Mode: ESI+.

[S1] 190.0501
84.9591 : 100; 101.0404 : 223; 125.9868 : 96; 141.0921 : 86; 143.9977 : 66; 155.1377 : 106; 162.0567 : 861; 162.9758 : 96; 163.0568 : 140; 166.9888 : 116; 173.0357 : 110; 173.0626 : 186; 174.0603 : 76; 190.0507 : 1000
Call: Composition C10H8NO3+; not identified further. This scan alone may not settle the call. RT = 2.7 min

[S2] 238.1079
100.9901 : 35; 104.0610 : 24; 120.0810 : 1000 (C8H10N+); 121.0848 : 126; 129.9288 : 23; 131.0521 : 50; 149.0616 : 55; 166.0844 : 249; 167.0895 : 44; 192.1025 : 559 (C11H14NO2+ loss of CH2O2); 193.1011 : 64; 194.0973 : 30; 220.1012 : 43; 238.1103 : 346 (precursor)
Call: Likely formula C12H15NO4 ([M+H]+, ion C12H16NO4+). Class: Carboxylic acids and derivatives. This scan alone may not settle the call. Confidence 0.93. RT = 3.9 min.
Structure candidates for C12H15NO4 [M+H]+, most likely first: N-lactoyl-phenylalanine, CC(O)C(=O)NC(Cc1ccccc1)C(=O)O 0.25 | something else 0.75

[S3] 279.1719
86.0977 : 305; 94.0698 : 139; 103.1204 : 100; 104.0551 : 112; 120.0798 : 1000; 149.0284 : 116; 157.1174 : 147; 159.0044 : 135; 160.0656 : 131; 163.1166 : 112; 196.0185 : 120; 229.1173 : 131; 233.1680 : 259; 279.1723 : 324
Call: Best ion formula, uncertain: C15H23N2O3+. RT = 3.7 min

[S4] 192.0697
98.0636 : 276; 100.9679 : 136; 104.0498 : 370 (C7H6N+ loss of H8O3S); 139.9829 : 115; 141.0260 : 243; 144.0658 : 770 (C6H10NO3+ loss of CH4S); 146.0641 : 448 (C6H12NOS+ loss of CH2O2); 150.0581 : 1000 (C5H12NO2S+ loss of C2H2O); 162.9692 : 156; 167.9782 : 115; 174.0153 : 214; 174.0591 : 420 (C7H12NO2S+ loss of H2O); 187.0088 : 103; 192.0682 : 370 (precursor)
Call: [M+H]+ of C7H13NO3S; best candidate, uncertain: N-acetyl-dl-methionine, CSCCC(NC(C)=O)C(=O)O. This spectrum alone may not be enough to confirm it. Confidence 0.61. RT = 2.2 min.
Structure candidates for C7H13NO3S [M+H]+, most likely first: N-acetyl-dl-methionine, CSCCC(NC(C)=O)C(=O)O 0.61 | something else 0.39

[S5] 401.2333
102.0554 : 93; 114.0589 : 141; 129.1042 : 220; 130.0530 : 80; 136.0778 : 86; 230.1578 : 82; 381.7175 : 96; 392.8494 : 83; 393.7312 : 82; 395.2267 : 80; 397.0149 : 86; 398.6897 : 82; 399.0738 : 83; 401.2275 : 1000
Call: Fragments with one fitting formula: 102.0554 C4H8NO2+. RT = 3.4 min

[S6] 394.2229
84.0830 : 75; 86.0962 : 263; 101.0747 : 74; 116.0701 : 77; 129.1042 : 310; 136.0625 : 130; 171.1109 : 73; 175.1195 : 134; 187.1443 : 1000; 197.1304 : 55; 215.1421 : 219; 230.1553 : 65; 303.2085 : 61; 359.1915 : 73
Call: Fragments with one fitting formula: 116.0701 C5H10NO2+, 86.0962 C5H12N+. RT = 3.2 min

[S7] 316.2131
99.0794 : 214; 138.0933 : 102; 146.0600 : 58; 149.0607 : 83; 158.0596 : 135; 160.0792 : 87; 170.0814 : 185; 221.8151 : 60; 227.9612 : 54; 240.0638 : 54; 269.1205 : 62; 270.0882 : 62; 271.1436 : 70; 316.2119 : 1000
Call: Best ion formula, uncertain: C16H30NO5+. This scan alone may not settle the call. RT = 3.8 min

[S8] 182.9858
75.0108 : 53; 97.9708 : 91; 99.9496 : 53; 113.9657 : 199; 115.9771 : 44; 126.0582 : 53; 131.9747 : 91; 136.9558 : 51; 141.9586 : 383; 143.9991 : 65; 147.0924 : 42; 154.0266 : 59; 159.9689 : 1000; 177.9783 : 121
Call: Reads as inorganic or metal-containing ion. Confidence 0.80. RT = 2.2 min

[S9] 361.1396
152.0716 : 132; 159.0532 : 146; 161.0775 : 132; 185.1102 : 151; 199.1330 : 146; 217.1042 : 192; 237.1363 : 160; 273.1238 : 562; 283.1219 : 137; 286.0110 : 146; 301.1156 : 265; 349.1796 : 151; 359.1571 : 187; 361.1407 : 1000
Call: Best ion formula, uncertain: C18H21N2O6+. This scan alone may not settle the call. RT = 3.8 min

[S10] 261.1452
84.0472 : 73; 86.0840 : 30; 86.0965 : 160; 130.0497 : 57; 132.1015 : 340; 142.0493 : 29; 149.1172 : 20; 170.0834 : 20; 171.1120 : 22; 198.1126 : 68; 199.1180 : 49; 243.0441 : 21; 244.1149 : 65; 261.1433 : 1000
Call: Tentative formulas, best first: C11H21N2O5+ (50% of fragment height). If right, neutral C11H20N2O5, [M+H]+. Assuming C11H21N2O5+: fragment formulas: 198.1126 C10H16NO3+, 149.1172 C7H17O3+, 132.1015 C6H14NO2+, 130.0497 C5H8NO3+, 86.0965 C5H12N+. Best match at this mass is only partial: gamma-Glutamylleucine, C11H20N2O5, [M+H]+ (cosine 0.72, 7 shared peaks). RT = 2.4 min

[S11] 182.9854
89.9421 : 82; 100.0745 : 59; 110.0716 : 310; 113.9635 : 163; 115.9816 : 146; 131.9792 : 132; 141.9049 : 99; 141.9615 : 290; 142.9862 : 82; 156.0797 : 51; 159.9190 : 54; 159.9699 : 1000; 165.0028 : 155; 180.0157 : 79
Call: Reads as inorganic or metal-containing ion. Confidence 0.65. RT = 2.8 min

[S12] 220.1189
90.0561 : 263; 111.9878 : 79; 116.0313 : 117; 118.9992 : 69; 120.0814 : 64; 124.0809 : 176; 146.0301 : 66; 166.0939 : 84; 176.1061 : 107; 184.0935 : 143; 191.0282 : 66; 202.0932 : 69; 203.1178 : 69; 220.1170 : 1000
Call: Fragments with one fitting formula: 90.0561 C3H8NO2+. RT = 1.6 min

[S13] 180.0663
105.0347 : 1000 (C7H5O+ loss of C2H5NO2); 106.0342 : 26; 106.0577 : 62; 120.0824 : 235; 134.0630 : 51; 135.0811 : 44; 139.9793 : 62; 157.9745 : 32; 159.0170 : 46; 161.0464 : 48; 163.0619 : 32; 178.1371 : 69; 180.0663 : 552 (precursor)
Call: Composition C9H10NO3+; not identified further. Class: Benzene and substituted derivatives. This scan alone may not settle the call. Confidence 0.98. RT = 2.6 min

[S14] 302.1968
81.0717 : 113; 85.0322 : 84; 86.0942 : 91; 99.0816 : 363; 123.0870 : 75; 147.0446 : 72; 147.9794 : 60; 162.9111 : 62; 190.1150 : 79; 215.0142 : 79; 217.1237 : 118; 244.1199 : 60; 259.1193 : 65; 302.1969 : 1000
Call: Likely formula C15H27NO5 ([M+H]+, ion C15H28NO5+). RT = 3.5 min

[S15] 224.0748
119.0767 : 47; 120.0079 : 25; 120.0819 : 139 (C8H10N+); 134.9998 : 29; 135.0276 : 358 (C8H7S+ loss of C3H7NO2); 137.0234 : 30; 155.0642 : 23; 165.0516 : 24; 178.0678 : 46; 194.0243 : 22; 207.0464 : 78; 208.1630 : 30; 209.0891 : 23; 224.0758 : 1000 (precursor)
Call: Likely formula C11H13NO2S ([M+H]+, ion C11H14NO2S+). Class: Carboxylic acids and derivatives. Confidence 0.76. RT = 3.5 min.
Structure candidates for C11H13NO2S [M+H]+, most likely first: 2-(4-methylphenyl)-1,3-thiazolidine-4-carboxylic acid, Cc1ccc(C2NC(C(=O)O)CS2)cc1 0.39 | 2-benzyl-1,3-thiazolidine-4-carboxylic acid, O=C(O)C1CSC(Cc2ccccc2)N1 0.05 | something else 0.56

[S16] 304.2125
84.0454 : 19 (C4H6NO+); 85.0290 : 211 (C4H5O2+); 116.0782 : 23; 125.0978 : 27; 144.0613 : 20; 145.0497 : 46 (C6H9O4+); 188.9364 : 22; 188.9778 : 22; 227.1303 : 39; 238.1815 : 25 (C14H24NO2+ loss of CH6O3); 245.1375 : 31; 256.0067 : 30; 274.9420 : 21; 304.2123 : 1000 (precursor)
Call: Tentatively the lipid CAR 8:0;O (C15H29NO5, [M+H]+). Confidence 0.57. RT = 3.9 min

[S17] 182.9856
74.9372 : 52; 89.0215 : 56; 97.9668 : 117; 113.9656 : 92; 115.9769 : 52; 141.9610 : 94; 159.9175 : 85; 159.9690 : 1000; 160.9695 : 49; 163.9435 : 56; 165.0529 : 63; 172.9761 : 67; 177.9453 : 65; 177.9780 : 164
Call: Reads as inorganic or metal-containing ion. Confidence 0.80. RT = 1.6 min

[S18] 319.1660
85.0275 : 105; 130.0658 : 307 (C9H8N+); 131.0666 : 26; 144.1001 : 26; 147.0739 : 17; 160.0450 : 21; 176.0707 : 76 (C10H10NO2+); 181.1246 : 16; 191.9939 : 18; 260.0920 : 33 (C14H14NO4+ loss of C3H9N); 277.1009 : 24; 281.3331 : 24; 299.1523 : 17; 319.1669 : 1000 (precursor)
Call: Best ion formula, uncertain: C17H23N2O4+. This scan alone may not settle the call. Confidence 0.71. RT = 3.6 min.
Structure candidates for C17H22N2O4 [M+H]+, most likely first: C[N+](C)(C)CC(CC(=O)[O-])OC(=O)Cc1c[nH]c2ccccc12 0.24 | something else 0.76

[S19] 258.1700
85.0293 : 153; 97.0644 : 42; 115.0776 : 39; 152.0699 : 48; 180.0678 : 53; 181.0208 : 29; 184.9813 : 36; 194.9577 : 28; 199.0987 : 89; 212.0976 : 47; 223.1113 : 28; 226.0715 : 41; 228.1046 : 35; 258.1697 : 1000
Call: Composition C13H24NO4+; not identified further. RT = 3.3 min

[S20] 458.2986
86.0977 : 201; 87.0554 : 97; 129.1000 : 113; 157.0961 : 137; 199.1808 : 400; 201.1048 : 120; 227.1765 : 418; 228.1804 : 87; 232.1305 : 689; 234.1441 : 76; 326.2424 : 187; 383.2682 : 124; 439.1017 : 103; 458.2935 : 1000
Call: Neutral losses: C2H5NO2 to 383.2682. Fragments with one fitting formula: 87.0554 C3H7N2O+, 86.0977 C5H12N+. RT = 3.4 min

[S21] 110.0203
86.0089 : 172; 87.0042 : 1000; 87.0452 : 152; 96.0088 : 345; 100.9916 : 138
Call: Probably not a sample metabolite as such: magnesium adduct ion, MgC2H4N3O+. This scan alone may not settle the call. Confidence 0.90. RT = 3.0 min

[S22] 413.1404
136.0617 : 971; 137.0605 : 155 (C8H9O2+); 162.0397 : 323 (C5H8NO5+); 186.0796 : 180 (C11H10N2O+•); 213.1136 : 171; 267.9838 : 143; 281.0963 : 1000; 282.1043 : 245 (C7H16N5O7+); 328.8292 : 176; 371.1667 : 147; 386.2534 : 147; 407.2315 : 163; 410.7395 : 176; 413.1422 : 245 (precursor)
Call: Likely N6-Threonylcarbamoyladenosine, CC(O)C(NC(=O)Nc1ncnc2c1ncn2C1OC(CO)C(O)C1O)C(=O)O (C15H20N6O8, [M+H]+). Confidence 0.70. RT = 3.1 min.
Structure candidates for C15H20N6O8 [M+H]+, most likely first: N6-Threonylcarbamoyladenosine, CC(O)C(NC(=O)Nc1ncnc2c1ncn2C1OC(CO)C(O)C1O)C(=O)O 0.70 | something else 0.30

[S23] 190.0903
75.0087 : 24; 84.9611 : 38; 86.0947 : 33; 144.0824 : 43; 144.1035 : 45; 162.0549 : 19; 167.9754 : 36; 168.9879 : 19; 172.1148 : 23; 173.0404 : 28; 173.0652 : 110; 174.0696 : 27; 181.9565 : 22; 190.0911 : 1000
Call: Composition C8H16NO2S+; not identified further. This scan alone may not settle the call. RT = 3.0 min

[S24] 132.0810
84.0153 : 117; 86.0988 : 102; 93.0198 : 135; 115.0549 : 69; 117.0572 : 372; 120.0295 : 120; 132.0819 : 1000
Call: Composition C9H10N+; not identified further. RT = 2.0 min

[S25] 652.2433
132.0846 : 79; 166.0863 : 212 (C9H12NO2+); 244.0966 : 109 (C14H14NO3+); 264.1193 : 94; 292.1134 : 140 (C22H14N+); 310.1287 : 1000 (C15H20NO6+); 311.0865 : 76; 311.1347 : 54; 385.9373 : 58; 472.1831 : 174 (C21H30NO11+); 536.9438 : 59; 601.5498 : 53; 634.2272 : 382; 635.2343 : 117
Call: Best ion formula, uncertain: C27H42NO17+. Confidence 0.62. RT = 1.8 min

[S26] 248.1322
77.0240 : 101 (C2H5O3+); 122.0271 : 140 (C3H8NO2S+); 127.1140 : 101; 128.1240 : 162; 131.0711 : 61 (C6H11O3+); 159.0851 : 1000 (C8H15OS+ loss of C3H7NO2); 159.9686 : 72; 161.0982 : 133; 177.0120 : 79; 186.1356 : 140; 197.0185 : 72; 197.0736 : 122; 200.9834 : 90; 248.1333 : 266 (precursor)
Call: Likely formula C11H21NO3S ([M+H]+, ion C11H22NO3S+). This scan alone may not settle the call. Confidence 0.70. RT = 4.1 min

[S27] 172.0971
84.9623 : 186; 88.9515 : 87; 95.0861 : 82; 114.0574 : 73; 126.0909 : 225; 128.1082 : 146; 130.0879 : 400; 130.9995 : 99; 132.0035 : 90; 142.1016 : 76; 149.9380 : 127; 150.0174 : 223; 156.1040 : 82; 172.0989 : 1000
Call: Likely formula C8H13NO3 ([M+H]+, ion C8H14NO3+). RT = 3.3 min

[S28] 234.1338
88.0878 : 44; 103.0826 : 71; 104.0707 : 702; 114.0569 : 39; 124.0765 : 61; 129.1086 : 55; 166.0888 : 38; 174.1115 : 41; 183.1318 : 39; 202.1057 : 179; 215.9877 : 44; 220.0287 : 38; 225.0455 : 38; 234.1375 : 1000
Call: Fragments with one fitting formula: 104.0707 C4H10NO2+, 88.0878 C3H10N3+. Tentative formulas, best first: C10H20NO5+ (26% of fragment height). RT = 3.1 min

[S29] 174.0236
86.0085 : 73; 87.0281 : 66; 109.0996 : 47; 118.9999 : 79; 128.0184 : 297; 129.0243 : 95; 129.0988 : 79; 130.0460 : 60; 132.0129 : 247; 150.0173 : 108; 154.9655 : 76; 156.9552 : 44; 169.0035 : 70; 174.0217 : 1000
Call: Neutral losses: C2H2O to 132.0129, CH2O2 to 128.0184. RT = 1.7 min

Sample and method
Organism: Mus musculus
Acquired on: maXis
Material: placenta
Study: CalTech murine model autism study
MassIVE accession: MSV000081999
